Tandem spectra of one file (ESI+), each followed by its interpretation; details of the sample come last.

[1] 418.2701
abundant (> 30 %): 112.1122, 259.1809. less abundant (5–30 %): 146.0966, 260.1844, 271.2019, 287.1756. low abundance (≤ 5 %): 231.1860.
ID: Fragments: 287.1756 C17H23N2O2+, 271.2019 C14H27N2O3+, 259.1809 C16H23N2O+, 112.1122 C7H14N+. Best ion formula, uncertain: C23H36N3O4+. (p = 0.64). Observed at 302 s.

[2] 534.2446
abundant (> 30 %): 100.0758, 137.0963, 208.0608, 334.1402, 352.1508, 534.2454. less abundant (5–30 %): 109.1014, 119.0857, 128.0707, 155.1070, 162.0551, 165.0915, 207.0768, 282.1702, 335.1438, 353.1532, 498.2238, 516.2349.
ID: Likely formula C26H35N3O9 ([M+H]+, ion C26H36N3O9+). (p = 0.82). Observed at 311 s.

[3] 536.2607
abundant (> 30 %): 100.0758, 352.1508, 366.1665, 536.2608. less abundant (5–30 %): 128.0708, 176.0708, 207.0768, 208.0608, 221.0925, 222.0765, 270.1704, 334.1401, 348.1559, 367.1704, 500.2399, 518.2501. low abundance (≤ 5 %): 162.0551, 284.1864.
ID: Best ion formula, uncertain: C26H38N3O9+. (p = 0.56). Observed at 317 s.

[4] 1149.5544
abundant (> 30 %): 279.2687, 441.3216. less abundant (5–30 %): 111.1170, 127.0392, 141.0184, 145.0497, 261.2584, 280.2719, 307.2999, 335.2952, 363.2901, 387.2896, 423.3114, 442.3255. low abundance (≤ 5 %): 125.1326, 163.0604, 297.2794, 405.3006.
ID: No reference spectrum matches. No confident formula. Small ions: 145.0497 C6H9O4+, 141.0184 C6H5O4+, 127.0392 C6H7O3+, 111.1170 C8H15+. Observed at 417 s.

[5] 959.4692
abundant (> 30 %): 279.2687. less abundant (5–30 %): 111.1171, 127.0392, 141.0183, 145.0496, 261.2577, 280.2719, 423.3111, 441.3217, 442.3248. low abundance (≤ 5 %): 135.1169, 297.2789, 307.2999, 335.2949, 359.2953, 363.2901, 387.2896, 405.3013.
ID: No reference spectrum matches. No confident formula. Small ions: 127.0392 C6H7O3+, 111.1171 C8H15+. Observed at 417 s.

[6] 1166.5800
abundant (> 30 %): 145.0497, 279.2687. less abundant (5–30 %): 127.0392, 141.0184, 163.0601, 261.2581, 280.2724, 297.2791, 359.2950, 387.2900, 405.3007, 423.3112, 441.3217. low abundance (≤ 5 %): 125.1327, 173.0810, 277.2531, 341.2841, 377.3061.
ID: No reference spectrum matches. No confident formula. Small ions: 145.0497 C6H9O4+, 141.0184 C6H5O4+, 127.0392 C6H7O3+. Observed at 422 s.

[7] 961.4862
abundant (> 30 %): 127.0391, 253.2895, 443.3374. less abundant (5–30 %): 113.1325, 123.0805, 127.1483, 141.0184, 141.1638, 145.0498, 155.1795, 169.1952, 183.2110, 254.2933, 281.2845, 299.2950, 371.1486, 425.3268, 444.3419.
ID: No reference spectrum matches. No confident formula. Small ions: 169.1952 C12H25+, 155.1795 C11H23+, 145.0498 C6H9O4+, 127.0391 C6H7O3+, 113.1325 C8H17+. Observed at 435 s.

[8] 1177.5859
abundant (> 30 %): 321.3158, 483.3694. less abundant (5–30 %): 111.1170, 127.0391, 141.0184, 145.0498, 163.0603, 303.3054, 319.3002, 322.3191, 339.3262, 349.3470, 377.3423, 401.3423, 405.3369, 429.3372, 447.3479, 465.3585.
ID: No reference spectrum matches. No confident formula. Small ions: 163.0603 C6H11O5+, 145.0498 C6H9O4+, 141.0184 C6H5O4+, 127.0391 C6H7O3+, 111.1170 C8H15+. Observed at 442 s.

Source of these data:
Organism or sample type: Mycobacterium sp. OK889
Mass spectrometer: Q Exactive
Study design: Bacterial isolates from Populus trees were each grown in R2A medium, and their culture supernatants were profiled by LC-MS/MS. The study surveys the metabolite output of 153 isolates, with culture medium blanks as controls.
Extract: methanol-water (1:1)
Material: culture supernatant
Method: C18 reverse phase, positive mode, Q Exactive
Medium: R2A
Strain: Mycobacterium sp. OK889
Data set: Populus trees 153 microbial isolates
